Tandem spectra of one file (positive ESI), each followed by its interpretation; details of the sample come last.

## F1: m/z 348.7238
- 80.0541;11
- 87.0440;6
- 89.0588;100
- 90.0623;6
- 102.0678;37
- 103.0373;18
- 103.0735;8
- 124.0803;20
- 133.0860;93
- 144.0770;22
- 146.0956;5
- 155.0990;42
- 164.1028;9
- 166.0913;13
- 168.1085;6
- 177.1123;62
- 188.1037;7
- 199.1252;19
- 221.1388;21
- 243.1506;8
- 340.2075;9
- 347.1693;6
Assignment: Small ions: 133.0860 C6H13O3+, 87.0440 C4H7O2+. Possible markers: 133.0860 (polyethylene glycol unit). It comes off at 3.3 min.

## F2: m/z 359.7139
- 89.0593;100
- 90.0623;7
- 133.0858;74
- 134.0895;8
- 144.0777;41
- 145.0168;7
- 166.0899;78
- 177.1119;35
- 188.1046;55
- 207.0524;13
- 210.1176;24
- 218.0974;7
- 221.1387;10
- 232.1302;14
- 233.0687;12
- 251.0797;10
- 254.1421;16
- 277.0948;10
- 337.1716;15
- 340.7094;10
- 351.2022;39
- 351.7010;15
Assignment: Small ions: 133.0858 C6H13O3+, 89.0593 C4H9O2+. Possible markers: 133.0858 (polyethylene glycol unit), 89.0593 (polyethylene glycol unit). It comes off at 3.3 min.

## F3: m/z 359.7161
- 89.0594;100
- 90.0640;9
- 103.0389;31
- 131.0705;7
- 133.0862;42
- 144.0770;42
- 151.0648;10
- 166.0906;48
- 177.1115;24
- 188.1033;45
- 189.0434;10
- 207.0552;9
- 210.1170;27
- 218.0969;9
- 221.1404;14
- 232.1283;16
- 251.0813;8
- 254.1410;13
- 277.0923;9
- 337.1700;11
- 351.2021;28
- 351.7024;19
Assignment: Small ions: 103.0389 C4H7O3+, 89.0594 C4H9O2+. Possible markers: 89.0594 (polyethylene glycol unit). It comes off at 3.3 min.

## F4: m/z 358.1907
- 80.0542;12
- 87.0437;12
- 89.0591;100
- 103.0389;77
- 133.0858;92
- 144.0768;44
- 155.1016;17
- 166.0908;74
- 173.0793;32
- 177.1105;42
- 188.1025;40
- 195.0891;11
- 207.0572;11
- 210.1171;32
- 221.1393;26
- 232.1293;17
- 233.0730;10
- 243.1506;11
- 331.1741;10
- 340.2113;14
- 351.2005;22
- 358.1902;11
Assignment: Small ions: 144.0768 C5H10N3O2+, 133.0858 C6H13O3+, 103.0389 C4H7O3+, 89.0591 C4H9O2+, 87.0437 C4H7O2+. Possible markers: 133.0858 (polyethylene glycol unit), 89.0591 (polyethylene glycol unit). It comes off at 3.3 min.

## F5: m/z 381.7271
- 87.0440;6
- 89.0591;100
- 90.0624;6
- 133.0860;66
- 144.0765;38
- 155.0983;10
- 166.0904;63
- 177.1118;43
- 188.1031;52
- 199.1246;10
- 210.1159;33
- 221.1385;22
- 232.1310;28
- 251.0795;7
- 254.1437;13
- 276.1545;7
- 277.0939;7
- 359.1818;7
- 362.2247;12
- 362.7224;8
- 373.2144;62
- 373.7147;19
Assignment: Small ions: 144.0765 C5H10N3O2+, 133.0860 C6H13O3+, 89.0591 C4H9O2+, 87.0440 C4H7O2+. Possible markers: 133.0860 (polyethylene glycol unit), 89.0591 (polyethylene glycol unit). It comes off at 3.3 min.

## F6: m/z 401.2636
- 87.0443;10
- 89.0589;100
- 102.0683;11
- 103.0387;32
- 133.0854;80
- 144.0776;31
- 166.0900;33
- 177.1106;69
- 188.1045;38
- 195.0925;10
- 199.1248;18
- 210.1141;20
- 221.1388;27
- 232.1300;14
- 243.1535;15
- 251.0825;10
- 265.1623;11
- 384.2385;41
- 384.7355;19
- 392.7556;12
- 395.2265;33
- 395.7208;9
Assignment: Small ions: 133.0854 C6H13O3+, 103.0387 C4H7O3+, 87.0443 C4H7O2+. Possible markers: 133.0854 (polyethylene glycol unit). It comes off at 3.4 min.

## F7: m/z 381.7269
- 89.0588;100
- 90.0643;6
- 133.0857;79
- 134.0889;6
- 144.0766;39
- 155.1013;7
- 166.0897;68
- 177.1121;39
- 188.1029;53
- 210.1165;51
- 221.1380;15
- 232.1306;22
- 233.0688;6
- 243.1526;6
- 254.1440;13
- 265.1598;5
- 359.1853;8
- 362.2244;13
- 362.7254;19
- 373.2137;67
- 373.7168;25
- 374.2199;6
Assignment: Small ions: 144.0766 C5H10N3O2+, 133.0857 C6H13O3+. Possible markers: 133.0857 (polyethylene glycol unit). It comes off at 3.3 min.

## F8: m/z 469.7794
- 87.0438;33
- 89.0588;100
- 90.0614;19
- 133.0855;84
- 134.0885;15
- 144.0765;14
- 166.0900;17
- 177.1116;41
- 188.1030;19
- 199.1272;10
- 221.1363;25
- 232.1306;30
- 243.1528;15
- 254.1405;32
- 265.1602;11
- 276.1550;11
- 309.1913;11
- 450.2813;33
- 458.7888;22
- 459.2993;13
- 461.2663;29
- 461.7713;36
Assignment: Small ions: 144.0765 C5H10N3O2+, 133.0855 C6H13O3+, 87.0438 C4H7O2+. Possible markers: 133.0855 (polyethylene glycol unit). It comes off at 3.5 min.

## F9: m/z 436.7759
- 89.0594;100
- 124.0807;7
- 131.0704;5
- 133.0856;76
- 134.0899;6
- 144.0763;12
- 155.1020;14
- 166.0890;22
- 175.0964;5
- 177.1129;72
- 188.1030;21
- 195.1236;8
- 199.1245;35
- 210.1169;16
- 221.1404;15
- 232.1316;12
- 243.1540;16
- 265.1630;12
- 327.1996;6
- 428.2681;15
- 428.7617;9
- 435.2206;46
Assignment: Small ions: 144.0763 C5H10N3O2+, 133.0856 C6H13O3+, 89.0594 C4H9O2+. Possible markers: 133.0856 (polyethylene glycol unit), 89.0594 (polyethylene glycol unit). It comes off at 3.5 min.

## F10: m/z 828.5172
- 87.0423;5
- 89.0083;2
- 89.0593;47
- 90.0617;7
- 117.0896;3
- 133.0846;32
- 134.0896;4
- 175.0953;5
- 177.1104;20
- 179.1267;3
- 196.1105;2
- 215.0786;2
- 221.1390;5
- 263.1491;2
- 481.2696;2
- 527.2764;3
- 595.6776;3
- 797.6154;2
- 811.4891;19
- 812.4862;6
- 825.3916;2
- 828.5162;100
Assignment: Tentatively OCCOCCOCCOCCOCCOCCOCCOCCOCCOCCOCCOCCOCCOCCOCCOCCOCCOCCO (C36H74O19, [M+NH4]+). A better scan would help confirm this. Confidence 0.65. It comes off at 3.4 min.
Structure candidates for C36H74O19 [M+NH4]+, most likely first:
- OCCOCCOCCOCCOCCOCCOCCOCCOCCOCCOCCOCCOCCOCCOCCOCCOCCOCCO 65%
- not listed 35%
Peak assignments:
- m/z 828.5162 C36H78NO19+ (precursor)
- m/z 811.4891 C36H75O19+ (NH3 lost)
- m/z 263.1491 C12H23O6+
- m/z 179.1267 C8H19O4+
- m/z 175.0953 C8H15O4+
- m/z 89.0593 C4H9O2+

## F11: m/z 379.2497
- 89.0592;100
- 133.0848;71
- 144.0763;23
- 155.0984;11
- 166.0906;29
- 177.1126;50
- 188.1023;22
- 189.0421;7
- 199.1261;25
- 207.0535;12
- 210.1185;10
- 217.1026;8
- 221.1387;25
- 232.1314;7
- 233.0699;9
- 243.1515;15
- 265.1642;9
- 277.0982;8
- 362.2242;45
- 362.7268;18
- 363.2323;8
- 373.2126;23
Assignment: Small ions: 144.0763 C5H10N3O2+, 89.0592 C4H9O2+. Possible markers: 89.0592 (polyethylene glycol unit). It comes off at 3.4 min.

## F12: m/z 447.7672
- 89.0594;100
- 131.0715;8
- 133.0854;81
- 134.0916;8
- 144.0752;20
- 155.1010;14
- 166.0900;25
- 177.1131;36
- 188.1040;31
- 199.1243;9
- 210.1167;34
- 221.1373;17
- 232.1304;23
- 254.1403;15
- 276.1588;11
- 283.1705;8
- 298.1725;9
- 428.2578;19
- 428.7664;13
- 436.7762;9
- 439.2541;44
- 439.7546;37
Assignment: Small ions: 133.0854 C6H13O3+, 89.0594 C4H9O2+. Possible markers: 133.0854 (polyethylene glycol unit), 89.0594 (polyethylene glycol unit). It comes off at 3.5 min.

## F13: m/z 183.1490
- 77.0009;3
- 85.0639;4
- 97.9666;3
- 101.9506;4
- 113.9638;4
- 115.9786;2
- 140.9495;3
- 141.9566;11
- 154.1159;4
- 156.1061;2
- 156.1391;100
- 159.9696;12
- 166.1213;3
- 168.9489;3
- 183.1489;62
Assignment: Composition C10H19N2O+; not identified further. A better scan would help confirm this. It comes off at 3.5 min.

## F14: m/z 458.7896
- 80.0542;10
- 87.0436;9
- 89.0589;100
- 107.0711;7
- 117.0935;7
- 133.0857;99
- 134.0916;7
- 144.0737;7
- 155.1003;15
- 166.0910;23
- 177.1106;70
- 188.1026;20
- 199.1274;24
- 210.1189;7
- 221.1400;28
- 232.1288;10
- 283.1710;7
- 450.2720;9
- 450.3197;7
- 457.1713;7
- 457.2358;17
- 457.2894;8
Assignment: Small ions: 133.0857 C6H13O3+, 87.0436 C4H7O2+. Possible markers: 133.0857 (polyethylene glycol unit). It comes off at 3.5 min.

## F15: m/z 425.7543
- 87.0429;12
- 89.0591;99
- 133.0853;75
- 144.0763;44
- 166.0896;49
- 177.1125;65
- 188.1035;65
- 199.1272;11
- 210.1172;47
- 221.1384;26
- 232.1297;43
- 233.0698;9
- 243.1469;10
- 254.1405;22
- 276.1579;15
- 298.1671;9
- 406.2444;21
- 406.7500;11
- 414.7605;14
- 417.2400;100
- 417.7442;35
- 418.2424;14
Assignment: Small ions: 144.0763 C5H10N3O2+, 133.0853 C6H13O3+, 89.0591 C4H9O2+. Possible markers: 133.0853 (polyethylene glycol unit), 89.0591 (polyethylene glycol unit). It comes off at 3.4 min.

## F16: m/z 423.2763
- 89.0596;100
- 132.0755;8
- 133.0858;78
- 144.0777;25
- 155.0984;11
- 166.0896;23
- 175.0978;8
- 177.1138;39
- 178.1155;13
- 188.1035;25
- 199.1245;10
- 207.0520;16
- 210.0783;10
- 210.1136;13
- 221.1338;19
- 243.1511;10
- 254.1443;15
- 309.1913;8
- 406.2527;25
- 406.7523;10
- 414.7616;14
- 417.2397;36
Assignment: Small ions: 133.0858 C6H13O3+, 89.0596 C4H9O2+. Possible markers: 133.0858 (polyethylene glycol unit), 89.0596 (polyethylene glycol unit). It comes off at 3.4 min.

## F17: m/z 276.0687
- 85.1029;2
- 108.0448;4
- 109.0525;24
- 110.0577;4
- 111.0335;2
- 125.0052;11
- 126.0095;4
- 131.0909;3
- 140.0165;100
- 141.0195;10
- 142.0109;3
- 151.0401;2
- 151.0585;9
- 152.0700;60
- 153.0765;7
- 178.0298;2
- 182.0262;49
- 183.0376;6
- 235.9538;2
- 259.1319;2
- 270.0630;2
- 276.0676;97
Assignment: C14H14NO3S+; most likely C14H13NO3S as [M+H]+. No structure assigned. Likely class: Thioethers. Confidence 0.90. It comes off at 3.4 min.
Peak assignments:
- m/z 276.0676 C14H14NO3S+ (precursor)
- m/z 182.0262 C8H8NO2S+ (C6H6O lost)
- m/z 152.0700 C8H10NO2+
- m/z 140.0165 C6H6NOS+
- m/z 125.0052 C6H5OS+
- m/z 109.0525 C6H7NO+•
- m/z 108.0448 C6H6NO+

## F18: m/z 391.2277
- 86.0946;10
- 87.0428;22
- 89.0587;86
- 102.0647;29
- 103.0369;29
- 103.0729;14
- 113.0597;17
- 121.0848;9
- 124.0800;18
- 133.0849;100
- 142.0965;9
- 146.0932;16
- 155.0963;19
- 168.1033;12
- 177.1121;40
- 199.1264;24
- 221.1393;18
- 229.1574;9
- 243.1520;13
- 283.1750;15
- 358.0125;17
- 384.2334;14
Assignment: Reads as magnesium adduct ion (MgC14H36N2O7Na+). Confidence 0.58. It comes off at 3.4 min.

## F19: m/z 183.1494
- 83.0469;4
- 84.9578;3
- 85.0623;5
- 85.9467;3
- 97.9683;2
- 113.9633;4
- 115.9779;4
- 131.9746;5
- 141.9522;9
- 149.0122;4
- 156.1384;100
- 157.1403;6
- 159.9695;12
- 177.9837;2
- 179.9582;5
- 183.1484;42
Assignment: C10H19N2O+; most likely C10H18N2O as [M+H]+. No structure assigned. A better scan would help confirm this. Confidence 0.86. It comes off at 3.5 min.
Peak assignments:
- m/z 183.1484 C10H19N2O+ (precursor)
- m/z 156.1384 C9H18NO+ (HCN lost)

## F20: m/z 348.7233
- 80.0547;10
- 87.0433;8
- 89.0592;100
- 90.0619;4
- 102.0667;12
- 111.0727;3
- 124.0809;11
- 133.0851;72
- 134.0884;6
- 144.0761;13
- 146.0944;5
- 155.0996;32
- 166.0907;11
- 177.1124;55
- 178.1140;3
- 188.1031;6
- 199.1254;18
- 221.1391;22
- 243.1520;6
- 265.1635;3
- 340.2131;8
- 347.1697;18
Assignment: Small ions: 144.0761 C5H10N3O2+, 89.0592 C4H9O2+. Possible markers: 89.0592 (polyethylene glycol unit). It comes off at 3.3 min.

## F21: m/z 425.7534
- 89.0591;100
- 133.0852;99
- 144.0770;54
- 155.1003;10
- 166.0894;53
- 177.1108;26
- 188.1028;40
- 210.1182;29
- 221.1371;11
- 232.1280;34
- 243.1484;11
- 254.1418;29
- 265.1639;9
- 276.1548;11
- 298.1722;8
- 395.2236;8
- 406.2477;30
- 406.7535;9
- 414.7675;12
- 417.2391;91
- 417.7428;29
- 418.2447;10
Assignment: Small ions: 133.0852 C6H13O3+, 89.0591 C4H9O2+. Possible markers: 133.0852 (polyethylene glycol unit), 89.0591 (polyethylene glycol unit). It comes off at 3.5 min.

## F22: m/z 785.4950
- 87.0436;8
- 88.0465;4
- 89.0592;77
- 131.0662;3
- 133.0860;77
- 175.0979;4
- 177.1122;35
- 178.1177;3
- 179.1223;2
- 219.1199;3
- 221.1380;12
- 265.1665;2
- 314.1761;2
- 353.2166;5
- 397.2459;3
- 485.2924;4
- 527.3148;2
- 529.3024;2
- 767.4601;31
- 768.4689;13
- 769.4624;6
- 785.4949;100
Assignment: Tentatively HO-PEG17-OH, OCCOCCOCCOCCOCCOCCOCCOCCOCCOCCOCCOCCOCCOCCOCCOCCOCCO (C34H70O18, [M+NH4]+). What was isolated is the M+1 isotope of that ion. Confidence 0.64. It comes off at 3.4 min.

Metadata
Species: Homo sapiens
Mass spectrometer: maXis
Study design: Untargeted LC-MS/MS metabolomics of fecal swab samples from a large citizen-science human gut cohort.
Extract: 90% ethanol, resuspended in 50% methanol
Material: feces
Clinical group: unhealthy (not otherwise specified)
Dataset: AmericanGut3K dataset
Repository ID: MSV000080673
